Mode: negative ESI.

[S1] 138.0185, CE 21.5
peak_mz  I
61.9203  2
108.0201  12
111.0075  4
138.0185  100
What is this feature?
Reads as inorganic or metal-containing ion. This scan alone may not settle the call. Elutes at 746 s.

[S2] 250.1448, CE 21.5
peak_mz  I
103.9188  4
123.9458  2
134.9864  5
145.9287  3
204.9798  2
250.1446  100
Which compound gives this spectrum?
Reads as inorganic or metal-containing ion. This scan alone may not settle the call. Elutes at 748 s.

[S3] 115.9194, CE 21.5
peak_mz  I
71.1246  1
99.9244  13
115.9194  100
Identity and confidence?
Reads as inorganic or metal-containing ion. This scan alone may not settle the call. Elutes at 753 s.

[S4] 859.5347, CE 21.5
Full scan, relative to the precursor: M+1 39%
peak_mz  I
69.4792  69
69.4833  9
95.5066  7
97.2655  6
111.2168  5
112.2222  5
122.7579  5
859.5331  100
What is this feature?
Ion formula C45H80O13P-; adduct and structure open. This scan alone may not settle the call. Elutes at 778 s.

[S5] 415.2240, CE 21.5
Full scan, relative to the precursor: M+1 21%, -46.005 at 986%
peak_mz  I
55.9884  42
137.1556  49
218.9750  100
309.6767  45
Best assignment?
Best ion formula, uncertain: C23H31N2O5-. Another ion of the same compound would help confirm this. Some main peaks are unassigned, so the spectrum may be mixed. Elutes at 779 s.

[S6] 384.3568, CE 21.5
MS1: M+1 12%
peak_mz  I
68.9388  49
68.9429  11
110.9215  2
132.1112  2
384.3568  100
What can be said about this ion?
Best ion formula, uncertain: C24H47O3-. What was isolated is the M+1 isotope of that ion. Elutes at 788 s.

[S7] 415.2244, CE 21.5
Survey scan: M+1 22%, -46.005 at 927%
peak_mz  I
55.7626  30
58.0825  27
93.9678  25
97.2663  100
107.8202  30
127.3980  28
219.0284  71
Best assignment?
Best ion formula, uncertain: C23H31N2O5-. This scan alone may not settle the call. Some main peaks are unassigned, so the spectrum may be mixed. Elutes at 790 s.

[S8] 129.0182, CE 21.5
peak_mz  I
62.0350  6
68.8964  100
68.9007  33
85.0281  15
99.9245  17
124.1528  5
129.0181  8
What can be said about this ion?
Reads as inorganic or metal-containing ion. The spectrum may be mixed. Elutes at 797 s.

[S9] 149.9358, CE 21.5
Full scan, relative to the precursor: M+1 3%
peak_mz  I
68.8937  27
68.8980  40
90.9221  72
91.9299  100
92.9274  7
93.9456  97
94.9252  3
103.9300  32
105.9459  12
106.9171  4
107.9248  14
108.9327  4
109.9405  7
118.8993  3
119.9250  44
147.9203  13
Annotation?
Reads as inorganic or metal-containing ion. Elutes at 798 s.

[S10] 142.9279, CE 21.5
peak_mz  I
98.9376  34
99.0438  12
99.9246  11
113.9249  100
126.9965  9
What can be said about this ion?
Reads as inorganic or metal-containing ion. Elutes at 799 s.

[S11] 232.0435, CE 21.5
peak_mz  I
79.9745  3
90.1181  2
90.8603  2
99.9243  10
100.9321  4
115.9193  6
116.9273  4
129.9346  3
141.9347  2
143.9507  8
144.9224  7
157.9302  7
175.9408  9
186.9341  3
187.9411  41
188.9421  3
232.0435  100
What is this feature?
Reads as inorganic or metal-containing ion. The spectrum may be mixed. Elutes at 802 s.

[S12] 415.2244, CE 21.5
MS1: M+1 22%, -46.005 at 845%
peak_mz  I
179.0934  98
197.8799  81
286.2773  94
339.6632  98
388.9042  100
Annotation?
Best ion formula, uncertain: C23H31N2O5-. Some main peaks are unassigned, so the spectrum may be mixed. Elutes at 803 s.

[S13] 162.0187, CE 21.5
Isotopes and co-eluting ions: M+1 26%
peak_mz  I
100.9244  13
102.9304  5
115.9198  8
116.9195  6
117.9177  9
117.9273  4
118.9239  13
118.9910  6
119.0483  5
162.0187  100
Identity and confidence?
Reads as inorganic or metal-containing ion. Elutes at 805 s.

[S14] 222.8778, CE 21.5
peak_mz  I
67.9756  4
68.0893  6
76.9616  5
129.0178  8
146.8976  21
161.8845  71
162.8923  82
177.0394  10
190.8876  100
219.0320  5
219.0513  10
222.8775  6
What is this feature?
Reads as inorganic or metal-containing ion. Elutes at 806 s.

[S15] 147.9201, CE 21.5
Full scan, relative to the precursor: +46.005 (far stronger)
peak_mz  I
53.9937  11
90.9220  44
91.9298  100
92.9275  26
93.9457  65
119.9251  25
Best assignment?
Reads as inorganic or metal-containing ion. Elutes at 806 s.

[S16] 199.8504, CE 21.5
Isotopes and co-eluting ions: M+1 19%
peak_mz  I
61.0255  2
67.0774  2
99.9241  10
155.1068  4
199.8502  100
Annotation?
Reads as inorganic or metal-containing ion. This scan alone may not settle the call. Elutes at 810 s.

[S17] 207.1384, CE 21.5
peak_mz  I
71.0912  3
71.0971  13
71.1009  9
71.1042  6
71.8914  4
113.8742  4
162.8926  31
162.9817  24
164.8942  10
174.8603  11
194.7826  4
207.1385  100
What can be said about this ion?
Reads as inorganic or metal-containing ion. The spectrum may be mixed. Elutes at 810 s.

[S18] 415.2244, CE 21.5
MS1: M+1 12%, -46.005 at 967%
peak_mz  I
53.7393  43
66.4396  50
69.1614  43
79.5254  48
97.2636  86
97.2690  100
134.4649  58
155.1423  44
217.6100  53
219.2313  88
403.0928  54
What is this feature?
Best ion formula, uncertain: C23H31N2O5-. This scan alone may not settle the call. Some main peaks are unassigned, so the spectrum may be mixed. Elutes at 829 s.

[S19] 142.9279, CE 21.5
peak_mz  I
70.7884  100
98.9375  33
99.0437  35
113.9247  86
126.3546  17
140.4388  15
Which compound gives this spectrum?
Reads as inorganic or metal-containing ion. The spectrum may be mixed. Elutes at 833 s.

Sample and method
Sample origin: Solanum lycopersicum
Mass spectrometer: Thermo Q Exactive Plus Orbitrap
Preparation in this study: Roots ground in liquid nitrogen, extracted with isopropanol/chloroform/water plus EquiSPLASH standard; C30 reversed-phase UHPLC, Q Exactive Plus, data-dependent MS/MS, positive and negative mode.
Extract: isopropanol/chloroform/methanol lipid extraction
Material: roots
Strain: Moneymaker
Method: C30 reversed phase, negative mode
Treatment: hypoxia (48 h waterlogging)
Dataset: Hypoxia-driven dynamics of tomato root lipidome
